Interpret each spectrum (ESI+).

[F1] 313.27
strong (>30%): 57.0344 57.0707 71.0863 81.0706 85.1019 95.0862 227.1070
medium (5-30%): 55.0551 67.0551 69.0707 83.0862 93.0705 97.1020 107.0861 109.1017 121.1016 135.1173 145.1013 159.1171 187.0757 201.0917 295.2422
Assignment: Fragments with one fitting formula: 109.1017 C8H13+, 107.0861 C8H11+, 97.1020 C7H13+, 95.0862 C7H11+, 93.0705 C7H9+, 85.1019 C6H13+, 83.0862 C6H11+, 81.0706 C6H9+, 71.0863 C5H11+, 69.0707 C5H9+, 67.0551 C5H7+. No confident formula. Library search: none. Elutes at 7.4 min.

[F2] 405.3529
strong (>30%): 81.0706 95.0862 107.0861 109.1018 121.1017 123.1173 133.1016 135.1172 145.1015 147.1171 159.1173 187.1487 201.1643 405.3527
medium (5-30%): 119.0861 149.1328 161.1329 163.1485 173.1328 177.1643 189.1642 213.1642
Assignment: Fragments with one fitting formula: 173.1328 C13H17+, 163.1485 C12H19+, 161.1329 C12H17+, 159.1173 C12H15+, 149.1328 C11H17+, 147.1171 C11H15+, 145.1015 C11H13+, 119.0861 C9H11+, 109.1018 C8H13+, 107.0861 C8H11+, 95.0862 C7H11+, 81.0706 C6H9+. No confident formula. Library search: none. Elutes at 7.4 min.

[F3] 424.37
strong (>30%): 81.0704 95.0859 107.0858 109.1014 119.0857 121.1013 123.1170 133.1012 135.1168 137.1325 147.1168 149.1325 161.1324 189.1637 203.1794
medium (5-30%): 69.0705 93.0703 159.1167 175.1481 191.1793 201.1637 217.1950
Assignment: Fragments with one fitting formula: 161.1324 C12H17+, 159.1167 C12H15+, 149.1325 C11H17+, 147.1168 C11H15+, 137.1325 C10H17+, 119.0857 C9H11+, 109.1014 C8H13+, 107.0858 C8H11+, 95.0859 C7H11+, 93.0703 C7H9+, 81.0704 C6H9+, 69.0705 C5H9+. No confident formula. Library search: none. Elutes at 7.5 min.

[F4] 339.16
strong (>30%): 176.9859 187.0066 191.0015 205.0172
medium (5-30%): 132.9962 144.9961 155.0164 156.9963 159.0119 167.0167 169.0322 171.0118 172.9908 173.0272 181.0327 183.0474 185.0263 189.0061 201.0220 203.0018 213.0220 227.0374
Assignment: No confident formula. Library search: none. Elutes at 7.4 min.

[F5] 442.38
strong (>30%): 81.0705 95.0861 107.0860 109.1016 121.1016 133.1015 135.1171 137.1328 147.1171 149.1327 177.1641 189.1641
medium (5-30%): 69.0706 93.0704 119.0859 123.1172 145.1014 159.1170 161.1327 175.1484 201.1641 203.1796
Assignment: Fragments with one fitting formula: 161.1327 C12H17+, 159.1170 C12H15+, 149.1327 C11H17+, 147.1171 C11H15+, 145.1014 C11H13+, 137.1328 C10H17+, 119.0859 C9H11+, 109.1016 C8H13+, 107.0860 C8H11+, 95.0861 C7H11+, 93.0704 C7H9+, 81.0705 C6H9+, 69.0706 C5H9+. No confident formula. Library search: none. Elutes at 7.4 min.

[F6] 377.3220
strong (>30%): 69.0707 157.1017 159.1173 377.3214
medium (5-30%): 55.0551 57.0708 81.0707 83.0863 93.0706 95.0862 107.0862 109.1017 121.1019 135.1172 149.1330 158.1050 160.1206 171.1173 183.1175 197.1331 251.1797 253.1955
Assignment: Fragments with one fitting formula: 171.1173 C13H15+, 159.1173 C12H15+, 157.1017 C12H13+, 149.1330 C11H17+, 109.1017 C8H13+, 107.0862 C8H11+, 95.0862 C7H11+, 93.0706 C7H9+, 83.0863 C6H11+, 81.0707 C6H9+, 69.0707 C5H9+. No confident formula. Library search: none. Elutes at 7.4 min.

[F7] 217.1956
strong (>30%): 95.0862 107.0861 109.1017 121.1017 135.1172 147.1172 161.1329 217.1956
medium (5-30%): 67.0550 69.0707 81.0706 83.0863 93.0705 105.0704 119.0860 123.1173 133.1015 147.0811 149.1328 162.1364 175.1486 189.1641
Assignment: Possibly a dimer of the ion at 109.1017. Fragments with one fitting formula: 161.1329 C12H17+, 149.1328 C11H17+, 147.1172 C11H15+, 119.0860 C9H11+, 109.1017 C8H13+, 107.0861 C8H11+, 105.0704 C8H9+, 95.0862 C7H11+, 93.0705 C7H9+, 83.0863 C6H11+, 81.0706 C6H9+, 69.0707 C5H9+, 67.0550 C5H7+. No confident formula. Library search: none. Elutes at 7.4 min.

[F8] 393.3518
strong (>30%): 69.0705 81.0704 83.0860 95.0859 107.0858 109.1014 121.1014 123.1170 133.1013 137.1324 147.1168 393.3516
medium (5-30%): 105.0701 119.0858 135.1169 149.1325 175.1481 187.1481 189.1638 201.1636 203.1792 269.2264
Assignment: Fragments with one fitting formula: 149.1325 C11H17+, 147.1168 C11H15+, 137.1324 C10H17+, 119.0858 C9H11+, 109.1014 C8H13+, 107.0858 C8H11+, 105.0701 C8H9+, 95.0859 C7H11+, 83.0860 C6H11+, 81.0704 C6H9+, 69.0705 C5H9+. No confident formula. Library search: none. Elutes at 7.4 min.

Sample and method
Organism or sample type: Euphorbiaceae
Mass spectrometer: Q-Exactive Plus
Preparation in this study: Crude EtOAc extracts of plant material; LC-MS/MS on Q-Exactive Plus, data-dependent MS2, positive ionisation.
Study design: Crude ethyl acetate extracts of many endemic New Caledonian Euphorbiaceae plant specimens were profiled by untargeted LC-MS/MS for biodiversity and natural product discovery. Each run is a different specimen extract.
Extract: ethyl acetate
Setting: New Caledonia
Material: plant crude extract
Method: Q-Exactive Plus, ddMS2, positive mode
Project: New Caledonian Euphorbiaceae part2
